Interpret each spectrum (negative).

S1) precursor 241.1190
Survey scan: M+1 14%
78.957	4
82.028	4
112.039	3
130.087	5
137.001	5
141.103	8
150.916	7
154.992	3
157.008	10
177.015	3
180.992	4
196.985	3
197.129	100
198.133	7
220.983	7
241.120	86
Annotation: Unknown. RT 437 s. CE 30.

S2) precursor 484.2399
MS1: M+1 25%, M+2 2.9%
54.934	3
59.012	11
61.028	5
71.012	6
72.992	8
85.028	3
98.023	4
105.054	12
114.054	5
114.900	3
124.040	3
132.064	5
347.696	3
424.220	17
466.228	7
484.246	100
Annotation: Ranked ion formulas (unconfirmed): C27H32F2N3O3-, score 0.16. RT 460 s. CE 30.

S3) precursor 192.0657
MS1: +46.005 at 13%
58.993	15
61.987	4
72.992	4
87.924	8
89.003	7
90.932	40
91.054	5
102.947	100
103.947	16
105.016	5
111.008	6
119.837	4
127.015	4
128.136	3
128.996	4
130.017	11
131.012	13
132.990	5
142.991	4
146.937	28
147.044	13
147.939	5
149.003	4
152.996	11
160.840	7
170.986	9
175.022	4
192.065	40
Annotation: Neutral losses: CH3NO to 147.044. RT 463 s. CE 30.

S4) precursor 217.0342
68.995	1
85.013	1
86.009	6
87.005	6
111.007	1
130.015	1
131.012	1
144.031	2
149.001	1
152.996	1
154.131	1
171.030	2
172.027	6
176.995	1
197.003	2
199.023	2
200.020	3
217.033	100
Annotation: Neutral losses: H2O to 199.023. RT 708 s. CE 30.

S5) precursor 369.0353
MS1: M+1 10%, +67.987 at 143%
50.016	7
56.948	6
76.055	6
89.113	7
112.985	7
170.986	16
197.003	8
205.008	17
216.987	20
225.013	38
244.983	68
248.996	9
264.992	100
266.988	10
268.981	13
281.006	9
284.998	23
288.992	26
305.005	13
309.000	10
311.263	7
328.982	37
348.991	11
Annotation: Ranked ion formulas (unconfirmed): C9H13N4O10S-, score 0.10. RT 750 s. CE 30.

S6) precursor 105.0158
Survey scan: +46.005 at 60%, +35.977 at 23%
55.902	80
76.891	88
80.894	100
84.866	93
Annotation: Likely inorganic or metal-containing ion. RT 791 s. CE 30.

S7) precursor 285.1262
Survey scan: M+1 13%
78.957	100	O3P-
244.983	5
264.990	4
Annotation: Likely formula C14H23O4P ([M-H]-, ion C14H22O4P-). Likely class: Organic phosphoric acids and derivatives. RT 854 s. CE 30.
Structure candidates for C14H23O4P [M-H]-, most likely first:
- (4-octylphenyl) dihydrogen phosphate, CCCCCCCCc1ccc(OP(=O)(O)O)cc1 (0.09)
- (2,4-ditert-butylphenyl) dihydrogen phosphate, CC(C)(C)c1ccc(OP(=O)(O)O)c(C(C)(C)C)c1 (0.07)
- not listed (0.84)

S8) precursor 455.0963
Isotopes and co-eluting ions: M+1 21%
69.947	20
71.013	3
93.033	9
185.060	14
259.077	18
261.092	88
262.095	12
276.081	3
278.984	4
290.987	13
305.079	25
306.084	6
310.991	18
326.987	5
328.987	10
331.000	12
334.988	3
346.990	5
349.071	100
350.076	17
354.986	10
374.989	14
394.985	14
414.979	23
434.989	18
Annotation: Ion formula probably C23H19O10-. Another ion of the same compound would help confirm this. RT 874 s. CE 30.

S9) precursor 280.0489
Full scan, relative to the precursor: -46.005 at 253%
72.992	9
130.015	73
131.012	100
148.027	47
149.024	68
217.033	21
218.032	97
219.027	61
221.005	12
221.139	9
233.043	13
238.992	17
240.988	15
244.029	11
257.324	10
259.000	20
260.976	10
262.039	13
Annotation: Ranked ion formulas (unconfirmed): C11H11N3O4P-, score 0.23. RT 892 s. CE 30.

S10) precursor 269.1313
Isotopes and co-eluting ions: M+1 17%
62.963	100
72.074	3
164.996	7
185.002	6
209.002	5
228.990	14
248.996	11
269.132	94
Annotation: Ranked ion formulas (unconfirmed): C14H22O3P-, score 0.22. RT 904 s. CE 30.

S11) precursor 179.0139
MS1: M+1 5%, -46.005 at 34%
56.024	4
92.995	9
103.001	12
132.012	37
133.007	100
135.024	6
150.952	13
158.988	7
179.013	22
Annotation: Neutral losses: CH2O2 to 133.007. Ranked ion formulas (unconfirmed): C4H7N2O4S-, score 0.31. RT 926 s. CE 30.

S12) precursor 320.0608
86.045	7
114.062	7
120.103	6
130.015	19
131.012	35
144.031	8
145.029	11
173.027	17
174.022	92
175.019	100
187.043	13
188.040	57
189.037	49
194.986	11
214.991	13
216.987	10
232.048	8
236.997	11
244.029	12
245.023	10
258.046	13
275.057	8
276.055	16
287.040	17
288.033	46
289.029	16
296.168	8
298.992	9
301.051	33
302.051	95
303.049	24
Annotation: Neutral losses: CH4O to 288.033. RT 954 s. CE 30.

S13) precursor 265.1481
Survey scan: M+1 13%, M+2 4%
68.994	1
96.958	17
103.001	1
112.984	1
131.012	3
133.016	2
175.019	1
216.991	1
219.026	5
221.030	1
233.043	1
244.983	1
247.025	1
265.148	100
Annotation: Ranked ion formulas (unconfirmed): C12H25O4S-, score 0.37. RT 967 s. CE 30.

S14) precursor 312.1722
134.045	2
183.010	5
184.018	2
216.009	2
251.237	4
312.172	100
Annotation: Ion formula probably C17H27O3S-. What was isolated is the M+1 isotope of that ion. RT 1028 s. CE 30.

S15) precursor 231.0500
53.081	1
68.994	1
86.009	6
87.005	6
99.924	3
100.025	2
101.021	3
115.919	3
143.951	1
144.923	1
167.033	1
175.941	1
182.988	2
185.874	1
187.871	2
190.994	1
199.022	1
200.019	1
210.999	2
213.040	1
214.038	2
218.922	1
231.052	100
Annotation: Neutral losses: CH4O to 199.022, CH2O2 + H2O to 167.033. RT 1035 s. CE 30.

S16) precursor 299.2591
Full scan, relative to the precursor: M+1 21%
59.012	100	C2H3O2-
299.262	27
Annotation: [M-H]- of C18H36O3; a weak lead is 3-hydroxyoctadecanoate, CCCCCCCCCCCCCCCC(O)CC(=O)O or something close to it. RT 1091 s. CE 30.
Structure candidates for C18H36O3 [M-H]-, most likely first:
- 3-hydroxyoctadecanoate, CCCCCCCCCCCCCCCC(O)CC(=O)O (0.27)
- not listed (0.73)

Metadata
Sample origin: Homo sapiens
Mass spectrometer: Agilent 6545 QTOF
Genotype: KDM2B knockdown (shKDM2B)
Extract: 80% methanol
Material: breast cancer cells
Strain: MDA-MB-231
Run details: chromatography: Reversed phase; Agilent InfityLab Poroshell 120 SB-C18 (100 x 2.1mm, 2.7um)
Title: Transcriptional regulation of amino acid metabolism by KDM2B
